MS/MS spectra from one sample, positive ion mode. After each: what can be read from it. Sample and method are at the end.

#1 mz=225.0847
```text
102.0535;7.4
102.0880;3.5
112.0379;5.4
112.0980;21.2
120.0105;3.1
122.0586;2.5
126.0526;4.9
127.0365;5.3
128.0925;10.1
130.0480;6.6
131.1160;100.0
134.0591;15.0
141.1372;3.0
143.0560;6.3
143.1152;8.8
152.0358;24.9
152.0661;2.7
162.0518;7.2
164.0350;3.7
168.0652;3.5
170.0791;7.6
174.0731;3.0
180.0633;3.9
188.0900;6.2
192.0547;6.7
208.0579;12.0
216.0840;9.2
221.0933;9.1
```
Best ion formula, uncertain: C10H13N2O4+. A better scan would help confirm this. Some main peaks are unassigned, so the spectrum may be mixed. Retention 477 s. CE 16.

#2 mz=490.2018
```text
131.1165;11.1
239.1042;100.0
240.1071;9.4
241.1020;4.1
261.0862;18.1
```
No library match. Candidate ion formulas, none certain: C17H36N3O11S+, score 0.28. Retention 467 s. CE 37.

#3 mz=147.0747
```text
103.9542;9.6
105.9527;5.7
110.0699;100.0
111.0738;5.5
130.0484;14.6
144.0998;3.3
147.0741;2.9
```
Best ion formula, uncertain: C5H11N2O3+. This ion alone may not settle the call. Retention 479 s. CE 9.3.

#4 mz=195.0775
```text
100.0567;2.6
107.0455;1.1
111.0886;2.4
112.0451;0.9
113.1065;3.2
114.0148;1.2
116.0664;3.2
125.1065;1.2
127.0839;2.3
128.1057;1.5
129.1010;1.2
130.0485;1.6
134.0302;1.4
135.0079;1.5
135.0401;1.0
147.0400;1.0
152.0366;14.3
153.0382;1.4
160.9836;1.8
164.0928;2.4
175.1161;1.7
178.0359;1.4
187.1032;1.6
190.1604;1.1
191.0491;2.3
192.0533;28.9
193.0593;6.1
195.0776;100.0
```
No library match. No formula scored well. By mass alone: 113.1065 C6H13N2+. Retention 456 s. CE 13.

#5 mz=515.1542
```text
100.0740;2.1
131.1156;2.0
157.1315;6.4 C8H17N2O+
158.1337;2.8
239.1031;7.9
247.0899;10.3
261.0852;100.0
262.0880;52.2 C14H16NO2S+
263.0819;31.9
264.0826;3.0
266.1019;2.7
277.0544;9.0
283.0667;15.6
```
Best ion formula, uncertain: C16H36KN4O8S2+. This ion alone may not settle the call. Confidence 0.90. Retention 464 s. CE 39.

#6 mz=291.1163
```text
100.0746;9.2 C5H10NO+
102.0527;7.5
126.0527;10.5
129.0640;39.8 C5H9N2O2+
130.0479;100.0 C5H8NO3+
131.1156;6.9
134.0581;8.2 C8H8NO+
135.0080;9.6
142.0466;17.8
144.0624;8.0
157.1287;8.4
160.1311;10.6 C8H18NO2+
162.0539;8.0 C9H8NO2+
176.0701;13.1 C10H10NO2+
192.0650;14.6 C10H10NO3+ (CH9NO4 lost)
194.0769;6.9
208.0588;25.3 C10H10NO4+ (CH9NO3 lost)
209.0878;9.0
225.0853;13.3 C10H13N2O4+ (CH6O3 lost)
228.0842;7.7 C10H14NO5+ (CH5NO2 lost)
229.1025;7.2
238.0689;10.7 C11H12NO5+ (2 H2O + NH3 lost)
239.1035;25.2
261.0850;57.7
261.1237;9.1
280.1179;7.8
283.0684;11.9
291.1169;41.0 C11H19N2O7+ (precursor)
```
Likely formula C11H20N2O8 ([M+H-H2O]+, ion C11H19N2O7+). This ion alone may not settle the call. Confidence 0.87. Retention 474 s. CE 21.

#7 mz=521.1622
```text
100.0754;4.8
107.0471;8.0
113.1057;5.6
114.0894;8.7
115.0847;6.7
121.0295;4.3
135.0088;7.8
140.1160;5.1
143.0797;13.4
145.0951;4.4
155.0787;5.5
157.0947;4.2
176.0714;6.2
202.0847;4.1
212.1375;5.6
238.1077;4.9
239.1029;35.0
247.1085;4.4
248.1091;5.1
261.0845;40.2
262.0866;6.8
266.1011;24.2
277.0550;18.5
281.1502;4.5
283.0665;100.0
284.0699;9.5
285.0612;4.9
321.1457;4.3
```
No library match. No formula scored well. By mass alone: 143.0797 C6H11N2O2+, 115.0847 C5H11N2O+, 113.1057 C6H13N2+. Retention 469 s. CE 39.

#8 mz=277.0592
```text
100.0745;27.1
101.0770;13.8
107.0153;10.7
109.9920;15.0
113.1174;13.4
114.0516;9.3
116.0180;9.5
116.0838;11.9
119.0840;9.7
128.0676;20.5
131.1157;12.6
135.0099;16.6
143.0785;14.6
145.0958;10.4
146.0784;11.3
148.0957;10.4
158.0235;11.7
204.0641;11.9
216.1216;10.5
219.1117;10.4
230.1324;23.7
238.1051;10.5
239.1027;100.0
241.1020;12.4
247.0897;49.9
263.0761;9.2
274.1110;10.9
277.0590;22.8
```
Composition C8H18KN2O4S+; not identified further. This ion alone may not settle the call. Some main peaks are unassigned, so the spectrum may be mixed. Retention 463 s. CE 19.7.

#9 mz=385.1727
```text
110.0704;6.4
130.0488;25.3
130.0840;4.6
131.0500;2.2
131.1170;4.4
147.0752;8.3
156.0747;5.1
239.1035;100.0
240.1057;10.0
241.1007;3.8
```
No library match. No formula scored well. By mass alone: 156.0747 C6H10N3O2+, 147.0752 C5H11N2O3+, 130.0488 C5H8NO3+. Retention 449 s. CE 28.

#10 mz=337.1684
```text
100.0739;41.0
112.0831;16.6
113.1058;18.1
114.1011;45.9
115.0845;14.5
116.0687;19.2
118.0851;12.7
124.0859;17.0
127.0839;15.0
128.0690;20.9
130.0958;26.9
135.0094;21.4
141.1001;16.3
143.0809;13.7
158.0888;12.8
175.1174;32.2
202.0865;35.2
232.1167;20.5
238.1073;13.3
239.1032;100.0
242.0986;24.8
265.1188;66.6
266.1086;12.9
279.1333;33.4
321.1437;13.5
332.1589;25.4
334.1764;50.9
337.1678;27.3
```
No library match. No formula scored well. Precursor loses C6H10O5 to 175.1174. By mass alone: 130.0958 C5H12N3O+, 118.0851 C5H12NO2+, 116.0687 C5H10NO2+, 114.1011 C5H12N3+, 113.1058 C6H13N2+. Retention 445 s. CE 25.

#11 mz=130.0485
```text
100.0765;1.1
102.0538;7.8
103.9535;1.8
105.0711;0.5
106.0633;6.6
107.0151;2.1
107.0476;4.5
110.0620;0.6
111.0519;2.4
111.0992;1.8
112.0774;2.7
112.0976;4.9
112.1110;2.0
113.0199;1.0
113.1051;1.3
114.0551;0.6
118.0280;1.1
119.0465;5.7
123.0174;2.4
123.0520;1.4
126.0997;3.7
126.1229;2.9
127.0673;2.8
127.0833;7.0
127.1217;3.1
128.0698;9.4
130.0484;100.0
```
Best ion formula, uncertain: C5H8NO3+. A better scan would help confirm this. Retention 474 s. CE 8.

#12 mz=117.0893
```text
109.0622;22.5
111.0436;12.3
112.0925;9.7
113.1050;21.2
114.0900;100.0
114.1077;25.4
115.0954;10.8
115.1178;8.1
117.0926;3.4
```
Best ion formula, uncertain: C6H13O2+. Possibly formed in the source. Some main peaks are unassigned, so the spectrum may be mixed. Retention 457 s. CE 6.9.

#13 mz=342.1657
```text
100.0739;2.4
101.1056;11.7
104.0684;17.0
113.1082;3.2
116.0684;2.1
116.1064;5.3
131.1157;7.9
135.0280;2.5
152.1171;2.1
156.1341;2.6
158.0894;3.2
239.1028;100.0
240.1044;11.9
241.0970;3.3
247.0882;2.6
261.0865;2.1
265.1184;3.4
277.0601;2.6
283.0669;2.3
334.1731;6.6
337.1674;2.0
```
Composition C20H24NO4+; not identified further. A better scan would help confirm this. Some main peaks are unassigned, so the spectrum may be mixed. Retention 453 s. CE 25.

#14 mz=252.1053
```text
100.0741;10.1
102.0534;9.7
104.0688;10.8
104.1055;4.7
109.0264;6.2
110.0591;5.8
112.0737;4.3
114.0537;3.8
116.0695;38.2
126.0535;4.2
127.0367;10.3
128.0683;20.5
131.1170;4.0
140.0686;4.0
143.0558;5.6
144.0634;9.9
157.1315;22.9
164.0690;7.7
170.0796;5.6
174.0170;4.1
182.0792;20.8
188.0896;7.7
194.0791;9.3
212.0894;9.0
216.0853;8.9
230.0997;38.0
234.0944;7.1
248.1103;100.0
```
Best ion formula, uncertain: C9H18NO7+. Some main peaks are unassigned, so the spectrum may be mixed. Retention 472 s. CE 17.7.

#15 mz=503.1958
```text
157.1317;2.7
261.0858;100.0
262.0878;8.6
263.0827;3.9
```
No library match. Candidate ion formulas, none certain: C29H31N2O4S+, score 0.16. Retention 459 s. CE 38.

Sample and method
Species: Homo sapiens
MS platform: Agilent 6550 QTOF
Method: HILIC positive mode
Material: follicular fluid
Run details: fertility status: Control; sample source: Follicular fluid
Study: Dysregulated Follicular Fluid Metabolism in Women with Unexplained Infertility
